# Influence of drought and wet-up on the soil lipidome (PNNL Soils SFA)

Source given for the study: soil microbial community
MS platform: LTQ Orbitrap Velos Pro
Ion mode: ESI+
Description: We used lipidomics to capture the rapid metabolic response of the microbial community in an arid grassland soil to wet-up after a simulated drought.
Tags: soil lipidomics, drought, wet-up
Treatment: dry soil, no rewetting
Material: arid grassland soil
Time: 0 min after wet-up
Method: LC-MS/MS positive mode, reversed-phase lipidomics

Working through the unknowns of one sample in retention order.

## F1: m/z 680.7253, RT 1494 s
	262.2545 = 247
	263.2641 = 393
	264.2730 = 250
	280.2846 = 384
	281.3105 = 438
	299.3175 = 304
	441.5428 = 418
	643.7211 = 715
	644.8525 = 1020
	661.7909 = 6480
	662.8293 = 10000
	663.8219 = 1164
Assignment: Likely inorganic or metal-containing ion. Estimated probability 0.80.

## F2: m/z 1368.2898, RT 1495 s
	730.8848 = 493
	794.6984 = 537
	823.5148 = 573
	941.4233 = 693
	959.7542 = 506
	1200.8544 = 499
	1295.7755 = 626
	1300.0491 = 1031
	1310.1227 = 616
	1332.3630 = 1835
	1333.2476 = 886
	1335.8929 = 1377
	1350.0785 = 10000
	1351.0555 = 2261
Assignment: Ion formula C84H171N2O10+; adduct and structure open. Another ion of the same compound would help confirm this. Much of the strong signal is not assigned to this ion.

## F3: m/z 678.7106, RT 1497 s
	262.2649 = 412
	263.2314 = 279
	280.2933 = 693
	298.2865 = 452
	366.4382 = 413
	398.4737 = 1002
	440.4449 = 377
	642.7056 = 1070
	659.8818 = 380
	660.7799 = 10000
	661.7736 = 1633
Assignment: Likely inorganic or metal-containing ion. A better scan would help confirm this. Estimated probability 0.77.

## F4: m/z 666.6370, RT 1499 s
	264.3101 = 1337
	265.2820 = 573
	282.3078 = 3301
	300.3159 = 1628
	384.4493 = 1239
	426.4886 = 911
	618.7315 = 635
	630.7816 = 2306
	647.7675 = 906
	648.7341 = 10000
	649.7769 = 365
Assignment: Tentative composition C42H84NO4+. A better scan would help confirm this. Much of the strong signal is not assigned to this ion.

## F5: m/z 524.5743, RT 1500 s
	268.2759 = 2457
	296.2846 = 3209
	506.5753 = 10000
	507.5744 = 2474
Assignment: Tentative composition C35H74NO+.

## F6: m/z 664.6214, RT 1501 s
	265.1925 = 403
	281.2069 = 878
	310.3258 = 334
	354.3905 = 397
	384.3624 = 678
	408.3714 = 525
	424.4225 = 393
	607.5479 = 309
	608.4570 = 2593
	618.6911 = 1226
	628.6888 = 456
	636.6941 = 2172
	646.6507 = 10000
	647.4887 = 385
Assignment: Ion formula C42H82NO4+; adduct and structure open. A better scan would help confirm this. Much of the strong signal is not assigned to this ion.

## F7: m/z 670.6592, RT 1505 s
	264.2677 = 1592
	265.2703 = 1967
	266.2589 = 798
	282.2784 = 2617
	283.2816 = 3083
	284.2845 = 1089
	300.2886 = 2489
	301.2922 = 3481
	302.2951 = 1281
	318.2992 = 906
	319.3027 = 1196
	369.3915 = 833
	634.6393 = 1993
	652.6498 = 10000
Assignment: Ion formula C42H86NO4+; adduct and structure open. What was isolated is the M+2 isotope of that ion.

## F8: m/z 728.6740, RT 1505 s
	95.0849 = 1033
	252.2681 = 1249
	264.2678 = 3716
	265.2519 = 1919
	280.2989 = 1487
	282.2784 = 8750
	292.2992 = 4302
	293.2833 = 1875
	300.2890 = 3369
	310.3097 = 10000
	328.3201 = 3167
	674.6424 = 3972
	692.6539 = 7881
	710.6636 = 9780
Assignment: Tentatively the lipid Cer 44:0;O5 (C44H89NO6, [M+H]+). Estimated probability 0.56.
Fragment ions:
- 95.0849 C7H11+
- 252.2681 C17H34N+
- 264.2678 C18H34N+
- 265.2519 C18H33O+
- 280.2989 C19H38N+
- 282.2784 C18H36NO+
- 292.2992 C20H38N+
- 293.2833 C20H37O+
- 300.2890 C18H38NO2+
- 310.3097 C20H40NO+
- 328.3201 C20H42NO2+
- 674.6424 C44H84NO3+
- 692.6539 C44H86NO4+
- 710.6636 C44H88NO5+

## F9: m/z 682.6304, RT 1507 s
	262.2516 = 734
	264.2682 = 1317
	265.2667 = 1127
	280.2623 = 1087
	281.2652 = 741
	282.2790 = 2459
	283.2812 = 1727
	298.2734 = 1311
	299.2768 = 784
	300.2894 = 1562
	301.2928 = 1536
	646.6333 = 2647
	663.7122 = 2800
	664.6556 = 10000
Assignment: Ion formula C42H84NO5+; adduct and structure open. A better scan would help confirm this.

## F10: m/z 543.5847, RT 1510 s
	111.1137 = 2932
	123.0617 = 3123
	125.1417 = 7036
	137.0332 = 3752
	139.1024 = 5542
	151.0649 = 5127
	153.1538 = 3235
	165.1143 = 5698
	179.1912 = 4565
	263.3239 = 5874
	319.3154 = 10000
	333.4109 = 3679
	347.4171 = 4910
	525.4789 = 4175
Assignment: Tentative composition C39H75+. A better scan would help confirm this. Much of the strong signal is not assigned to this ion.

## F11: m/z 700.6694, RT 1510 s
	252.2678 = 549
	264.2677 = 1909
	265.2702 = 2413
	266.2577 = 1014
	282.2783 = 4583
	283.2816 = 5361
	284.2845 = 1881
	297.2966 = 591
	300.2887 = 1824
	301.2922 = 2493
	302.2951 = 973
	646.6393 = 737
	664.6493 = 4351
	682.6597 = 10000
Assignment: Tentative composition C43H88NO5+. What was isolated is the M+2 isotope of that ion.

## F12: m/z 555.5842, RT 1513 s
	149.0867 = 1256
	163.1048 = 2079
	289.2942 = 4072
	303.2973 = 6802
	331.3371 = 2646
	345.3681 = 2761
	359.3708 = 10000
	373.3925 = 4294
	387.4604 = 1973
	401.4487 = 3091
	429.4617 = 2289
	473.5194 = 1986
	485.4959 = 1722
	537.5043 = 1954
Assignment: Ion formula C40H75+; adduct and structure open. A better scan would help confirm this. Much of the strong signal is not assigned to this ion.

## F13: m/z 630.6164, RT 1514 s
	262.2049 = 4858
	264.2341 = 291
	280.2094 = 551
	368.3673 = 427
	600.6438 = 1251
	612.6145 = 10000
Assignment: Tentative composition C42H80NO2+. A better scan would help confirm this.

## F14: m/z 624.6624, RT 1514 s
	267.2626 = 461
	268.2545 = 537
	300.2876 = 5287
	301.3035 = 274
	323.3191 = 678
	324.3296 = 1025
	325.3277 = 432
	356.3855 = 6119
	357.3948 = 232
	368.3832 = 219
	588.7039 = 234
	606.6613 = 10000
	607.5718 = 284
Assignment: Tentative composition C41H86NO2+.

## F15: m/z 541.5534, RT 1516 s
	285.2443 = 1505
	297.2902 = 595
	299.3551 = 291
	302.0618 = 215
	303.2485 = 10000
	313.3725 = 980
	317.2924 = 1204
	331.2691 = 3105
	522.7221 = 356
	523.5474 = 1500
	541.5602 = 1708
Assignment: Tentative composition C35H73O3+. A better scan would help confirm this. Much of the strong signal is not assigned to this ion.
